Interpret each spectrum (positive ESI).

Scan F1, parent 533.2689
very strong (over 50%) at m/z 359.1603 [C19H23N2O5+] 533.2717 [precursor].
strong (20 to 50%) at m/z 229.1548 [C11H21N2O3+] 263.1391 [C14H19N2O3+].
medium (5 to 20%) at m/z 120.0808 128.1069 [C7H14NO+] 129.1023 155.0817 [C7H11N2O2+] 175.1190 [C6H15N4O2+] 212.0919 [C10H14NO4+] 271.1407 [C11H19N4O4+] 360.1637 377.1820 [C18H25N4O5+] 386.2036 [C16H28N5O6+].
weak (up to 5%) at m/z 102.0550 110.0713 [C5H8N3+] 116.0706 [C5H10NO2+] 127.0866 130.0501 132.1017 136.0757 [C8H10NO+] 146.0811 166.0864 [C9H12NO2+] 211.1078 213.1236 [C10H17N2O3+] 229.1186 [C10H17N2O4+] 245.1283 [C14H17N2O2+] 245.1497 254.1139 277.1215 302.0872 302.1505 [C16H20N3O3+] 320.1613 [C16H22N3O4+] 419.2412 [C20H31N6O4+] 515.2612 [C25H35N6O6+] 516.2574.
Annotation: Ion C25H37N6O7+, likely [M+H]+ of C25H36N6O7; structure open. Retention time: 172 s.

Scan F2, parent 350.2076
very strong (over 50%) at m/z 120.0808 191.1179 [C11H15N2O+].
medium (5 to 20%) at m/z 192.1212 219.1129 [C12H15N2O2+] 279.1704 [C15H23N2O3+].
weak (up to 5%) at m/z 132.1019 [C6H14NO2+] 192.1019.
Annotation: Tentatively Ala-Phe-Leu, CC(C)CC(NC(=O)C(Cc1ccccc1)NC(=O)C(C)N)C(=O)O or a related isomer (C18H27N3O4, [M+H]+). Retention time: 175 s.
Candidates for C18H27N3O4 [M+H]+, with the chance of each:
- Ala-Phe-Leu, CC(C)CC(NC(=O)C(Cc1ccccc1)NC(=O)C(C)N)C(=O)O 0.11
- Ala-Phe-Ile, CCC(C)C(NC(=O)C(Cc1ccccc1)NC(=O)C(C)N)C(=O)O 0.06
- something else 0.83

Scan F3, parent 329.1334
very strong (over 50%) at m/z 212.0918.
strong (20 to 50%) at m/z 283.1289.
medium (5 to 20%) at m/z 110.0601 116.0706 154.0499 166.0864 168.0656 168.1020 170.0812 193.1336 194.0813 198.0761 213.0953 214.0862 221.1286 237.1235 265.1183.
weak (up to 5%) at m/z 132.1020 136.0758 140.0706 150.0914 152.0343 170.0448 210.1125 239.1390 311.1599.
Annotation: Precursor loses CH2O2 to 283.1289. Tentative formulas, best first: C14H21N2O7+ (96% of fragment height). The first would be C14H20N2O7 as [M+H]+. Assuming C14H21N2O7+: fragment formulas: 283.1289 C13H19N2O5+, 265.1183 C13H17N2O4+, 239.1390 C12H19N2O3+, 237.1235 C12H17N2O3+, 221.1286 C12H17N2O2+, 214.0862 C13H12NO2+, 212.0918 C10H14NO4+, 210.1125 C11H16NO3+, 198.0761 C9H12NO4+, 194.0813 C10H12NO3+, 193.1336 C11H17N2O+, 170.0812 C8H12NO3+, 168.1020 C9H14NO2+, 168.0656 C8H10NO3+, 166.0864 C9H12NO2+, 154.0499 C7H8NO3+, 152.0343 C7H6NO3+, 116.0706 C5H10NO2+, 110.0601 C6H8NO+. Retention time: 171 s.

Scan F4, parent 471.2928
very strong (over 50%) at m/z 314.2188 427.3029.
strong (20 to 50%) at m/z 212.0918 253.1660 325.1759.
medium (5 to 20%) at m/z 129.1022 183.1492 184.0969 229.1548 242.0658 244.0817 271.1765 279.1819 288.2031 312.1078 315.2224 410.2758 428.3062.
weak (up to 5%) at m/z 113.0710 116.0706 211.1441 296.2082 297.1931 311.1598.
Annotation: Precursor loses CO2 to 427.3029. Retention time: 170 s.

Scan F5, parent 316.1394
very strong (over 50%) at m/z 132.1019 [C6H14NO2+] 183.0764 252.1231 [C13H18NO4+] 270.1337 [C13H20NO5+].
strong (20 to 50%) at m/z 139.0390 [C7H7O3+] 184.0605 [C8H10NO4+].
medium (5 to 20%) at m/z 128.1069 [C7H14NO+] 142.1226 [C8H16NO+] 152.0707 [C8H10NO2+] 156.0655 [C7H10NO3+] 158.1176 [C8H16NO2+] 166.0500 [C8H8NO3+] 167.0339 [C8H7O4+] 184.0797 185.0445 [C8H9O5+] 206.1174 [C12H16NO2+] 234.1125 [C13H16NO3+] 242.1025 [C11H16NO5+] 253.1261 270.1129 280.1180 [C14H18NO5+] 298.1288 [C14H20NO6+].
weak (up to 5%) at m/z 111.0440 120.0807 138.0550 [C7H8NO2+] 157.0689 182.1176 [C10H16NO2+] 185.0638 196.1330 199.0730 202.0710 224.1281 [C12H18NO3+] 269.1474 271.1357 316.1388 [precursor].
Annotation: Ion C14H22NO7+, likely [M+H]+ of C14H21NO7; structure open. Retention time: 179 s.

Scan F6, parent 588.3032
very strong (over 50%) at m/z 166.0864 [C9H12NO2+] 169.1336 [C9H17N2O+] 197.1285 [C10H17N2O2+] 263.1392 [C14H19N2O3+] 326.1712 [C15H24N3O5+].
medium (5 to 20%) at m/z 120.0808 181.0973 [C9H13N2O2+] 209.0922 [C10H13N2O3+] 264.1426 298.1763 [C14H24N3O4+] 327.1746 374.1714 [C19H24N3O5+] 392.1819 [C19H26N3O6+] 588.3018 [precursor].
weak (up to 5%) at m/z 129.1023 167.0896 198.1320 229.1184 [C10H17N2O4+] 308.1603 [C15H22N3O4+].
Annotation: [M+H]+ of C29H41N5O8; probably CC(C)C(NC(=O)C1CCCN1)C(=O)NC(CCC(=O)O)C(=O)N1CCCC1C(=O)NC(Cc1ccccc1)C(=O)O or a near isomer. Class: Polypeptides. Retention time: 172 s.
Candidates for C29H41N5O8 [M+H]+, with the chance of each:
- CC(C)C(NC(=O)C1CCCN1)C(=O)NC(CCC(=O)O)C(=O)N1CCCC1C(=O)NC(Cc1ccccc1)C(=O)O 0.80
- something else 0.20

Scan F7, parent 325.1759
very strong (over 50%) at m/z 195.0621 325.1757 [precursor].
strong (20 to 50%) at m/z 138.0913 [C8H12NO+] 212.0918 [C10H14NO4+] 279.1705 [C15H23N2O3+] 307.1146.
medium (5 to 20%) at m/z 106.9984 [C2H3O5+] 116.0706 [C5H10NO2+] 120.0809 144.0656 [C6H10NO3+] 147.0586 166.0863 [C9H12NO2+] 184.0969 [C9H14NO3+] 192.1383 [C12H18NO+] 194.0812 [C10H12NO3+] 229.1547 [C11H21N2O3+] 238.1438 [C13H20NO3+] 279.1341 [C14H19N2O4+] 297.1234 307.1440.
weak (up to 5%) at m/z 110.0712 118.0320 124.0250 [C2H6NO5+] 129.1022 132.1019 [C6H14NO2+] 156.0768 167.1181 [C9H15N2O+] 178.0356 183.1497 [C10H19N2O+] 194.0449 [C9H8NO4+] 196.0653 211.1441 [C11H19N2O2+] 261.0545 280.1734 307.1649 [C16H23N2O4+] 308.1153.
Annotation: Tentative composition C16H25N2O5+. A better scan would help confirm this. Retention time: 177 s.

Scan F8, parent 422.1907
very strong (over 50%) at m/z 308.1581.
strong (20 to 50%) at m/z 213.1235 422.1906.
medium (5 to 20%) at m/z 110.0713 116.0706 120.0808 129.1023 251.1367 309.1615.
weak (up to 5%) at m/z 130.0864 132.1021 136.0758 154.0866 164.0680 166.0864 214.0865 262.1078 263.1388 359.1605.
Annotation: Fragments with one fitting formula: 116.0706 C5H10NO2+, 110.0713 C5H8N3+. Tentative formulas, best first: C20H28N3O7+ (92% of fragment height). Retention time: 173 s.

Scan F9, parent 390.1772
very strong (over 50%) at m/z 156.0769 [C6H10N3O2+] 207.1129 [C11H15N2O2+].
strong (20 to 50%) at m/z 110.0713 [C5H8N3+] 235.1078 [C12H15N2O3+] 343.1406 [C17H19N4O4+].
medium (5 to 20%) at m/z 120.0808 129.1022 139.0503 [C6H7N2O2+] 142.1227 [C8H16NO+] 208.1164 227.1390 [C11H19N2O3+] 231.1338 [C10H19N2O4+] 323.1965 390.1777 [precursor].
weak (up to 5%) at m/z 116.0705 [C5H10NO2+] 132.1020 [C6H14NO2+] 136.0757 157.0801 166.0863 [C9H12NO2+] 175.1192 216.1021 230.1386 244.1179 252.1231 [C13H18NO4+] 261.1598 297.1350 [C16H17N4O2+] 298.1283 371.2181 373.1530.
Annotation: Tentatively NC(CO)C(=O)NC(Cc1ccccc1)C(=O)NC(Cc1cnc[nH]1)C(=O)O or a related isomer (C18H23N5O5, [M+H]+). Retention time: 178 s.
Candidates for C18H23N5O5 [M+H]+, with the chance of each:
- NC(CO)C(=O)NC(Cc1ccccc1)C(=O)NC(Cc1cnc[nH]1)C(=O)O 0.18
- something else 0.82

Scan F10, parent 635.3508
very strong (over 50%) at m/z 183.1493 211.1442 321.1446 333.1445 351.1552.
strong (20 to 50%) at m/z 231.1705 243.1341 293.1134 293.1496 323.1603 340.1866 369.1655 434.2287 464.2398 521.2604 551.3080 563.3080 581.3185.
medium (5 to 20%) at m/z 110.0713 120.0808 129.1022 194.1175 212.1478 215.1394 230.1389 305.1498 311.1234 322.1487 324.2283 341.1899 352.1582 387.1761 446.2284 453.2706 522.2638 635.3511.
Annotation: Precursor loses 3 H2O to 581.3185. Fragments with one fitting formula: 110.0713 C5H8N3+. Retention time: 174 s.

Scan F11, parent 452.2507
very strong (over 50%) at m/z 234.1238 [C12H16N3O2+] 249.1711 [C13H21N4O+].
strong (20 to 50%) at m/z 277.1660 [C14H21N4O2+] 295.1766 [C14H23N4O3+].
medium (5 to 20%) at m/z 110.0713 [C5H8N3+] 136.0869 [C7H10N3+] 235.1274 250.1747 269.1610 [C12H21N4O3+] 347.2080 [C18H27N4O3+] 408.2609 [C20H34N5O4+].
weak (up to 5%) at m/z 112.1120 [C7H14N+] 120.0808 164.0819 [C8H10N3O+] 278.1695 296.1804.
Annotation: Tentative composition C21H34N5O6+. Retention time: 171 s.

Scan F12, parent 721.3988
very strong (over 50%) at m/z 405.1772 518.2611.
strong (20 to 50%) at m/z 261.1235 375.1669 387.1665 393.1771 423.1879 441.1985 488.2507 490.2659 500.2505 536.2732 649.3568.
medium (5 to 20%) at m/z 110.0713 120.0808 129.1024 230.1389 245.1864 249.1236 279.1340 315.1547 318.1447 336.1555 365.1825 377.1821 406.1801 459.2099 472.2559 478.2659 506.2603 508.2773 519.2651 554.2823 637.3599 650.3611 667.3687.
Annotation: Precursor loses 3 H2O to 667.3687. Fragments with one fitting formula: 110.0713 C5H8N3+. Retention time: 177 s.

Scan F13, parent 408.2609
very strong (over 50%) at m/z 120.0808 130.0499 [C5H8NO3+] 147.0764 [C5H11N2O3+].
strong (20 to 50%) at m/z 195.1128 [C10H15N2O2+] 234.1125 [C13H16NO3+] 323.1966 [C17H27N2O4+].
medium (5 to 20%) at m/z 101.0709 [C4H9N2O+] 110.0713 [C5H8N3+] 116.0706 [C5H10NO2+] 118.0863 [C5H12NO2+] 129.1022 130.0864 [C6H12NO2+] 132.1019 [C6H14NO2+] 136.0756 [C8H10NO+] 147.1128 [C6H15N2O2+] 166.0864 [C9H12NO2+] 210.1127 [C11H16NO3+] 216.1019 [C13H14NO2+] 231.1131 [C13H15N2O2+] 234.1239 [C12H16N3O2+] 244.0967 249.1233 [C13H17N2O3+] 249.1712 [C13H21N4O+] 261.1234 [C14H17N2O3+] 262.1075 [C14H16NO4+] 324.2004 343.1427 353.2065 371.2177 390.1650.
weak (up to 5%) at m/z 121.0841 177.1025 [C10H13N2O+] 216.1231 [C10H18NO4+] 343.1638 344.1121 372.2213.
Annotation: Ion C20H34N5O4+, likely [M+H]+ of C20H33N5O4; structure open. A better scan would help confirm this. Retention time: 172 s.

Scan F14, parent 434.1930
very strong (over 50%) at m/z 120.0809 129.1023 198.0914 [C13H12NO+] 225.1235 [C11H17N2O3+] 243.1340 [C11H19N2O4+] 372.1920 [C20H26N3O4+] 390.2026 [C20H28N3O5+].
strong (20 to 50%) at m/z 130.0863 [C6H12NO2+] 147.1128 [C6H15N2O2+] 200.1071 [C13H14NO+] 216.1021 [C13H14NO2+] 326.1865 [C19H24N3O2+] 346.2128 [C19H28N3O3+] 354.1815 [C20H24N3O3+] 434.1926 [precursor].
medium (5 to 20%) at m/z 102.0550 [C4H8NO2+] 128.0706 [C6H10NO2+] 167.1543 [C10H19N2+] 179.1180 [C10H15N2O+] 180.1019 [C10H14NO2+] 187.0601 [C8H11O5+] 195.1494 [C11H19N2O+] 197.1285 [C10H17N2O2+] 199.1440 [C10H19N2O2+] 218.1177 [C13H16NO2+] 223.1077 [C11H15N2O3+] 223.1444 [C12H19N2O2+] 226.0867 [C14H12NO2+] 243.1144 294.1815 [C15H24N3O3+] 328.2017 [C19H26N3O2+] 344.1965 [C19H26N3O3+] 355.1653 [C20H23N2O4+] 362.2076 [C19H28N3O4+] 373.1956 391.2052.
Annotation: Ion C21H28N3O7+, likely [M+H]+ of C21H27N3O7; structure open. Retention time: 175 s.

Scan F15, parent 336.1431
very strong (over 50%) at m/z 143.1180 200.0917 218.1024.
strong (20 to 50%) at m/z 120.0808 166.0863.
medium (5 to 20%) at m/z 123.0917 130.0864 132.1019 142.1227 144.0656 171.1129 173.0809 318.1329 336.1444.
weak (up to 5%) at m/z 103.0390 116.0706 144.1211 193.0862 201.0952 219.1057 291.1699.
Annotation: Fragments with one fitting formula: 173.0809 C8H13O4+, 171.1129 C8H15N2O2+, 144.0656 C6H10NO3+, 143.1180 C7H15N2O+, 142.1227 C8H16NO+, 132.1019 C6H14NO2+, 130.0864 C6H12NO2+, 123.0917 C7H11N2+. Retention time: 171 s.

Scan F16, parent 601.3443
very strong (over 50%) at m/z 261.1597 [C15H21N2O2+] 291.1703 [C16H23N2O3+] 309.1808 [C16H25N2O4+] 326.2074 [C16H28N3O4+] 517.3019 547.3125 [C28H43N4O7+].
strong (20 to 50%) at m/z 229.1547 [C11H21N2O3+] 230.1387 [C11H20NO4+] 289.1547 [C16H21N2O3+] 319.1653 [C17H23N2O4+] 337.1758 [C17H25N2O5+] 518.3051 565.3232 [C28H45N4O8+].
medium (5 to 20%) at m/z 126.0549 [C6H8NO2+] 164.1070 [C10H14NO+] 194.1175 [C11H16NO2+] 211.1441 [C11H19N2O2+] 212.1281 [C11H18NO3+] 248.1493 [C11H22NO5+] 292.1737 310.1843 327.1913 [C16H27N2O5+] 327.2107 352.1868 [C17H26N3O5+] 355.1864 [C17H27N2O6+] 439.2915 [C22H39N4O5+] 452.2390 [C22H34N3O7+] 529.3018 548.3157 566.3264.
weak (up to 5%) at m/z 232.1178 [C10H18NO5+] 262.1633 290.1584 394.2339 [C20H32N3O5+] 434.2286 583.3337 [C28H47N4O9+].
Annotation: Ion C28H49N4O10+, likely [M+H]+ of C28H48N4O10; structure open. Retention time: 171 s.

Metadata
Species: Bacillus sp. YR335
Mass spectrometer: Q Exactive
Preparation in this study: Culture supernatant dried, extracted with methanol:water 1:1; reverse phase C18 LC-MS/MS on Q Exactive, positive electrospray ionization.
Material: culture supernatant
Method: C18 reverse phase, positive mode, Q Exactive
Extract: methanol-water (1:1)
Strain: Bacillus sp. YR335
Medium: R2A
Study: Populus trees 153 microbial isolates
Keywords: Populus tree, Plant-microbiome
MassIVE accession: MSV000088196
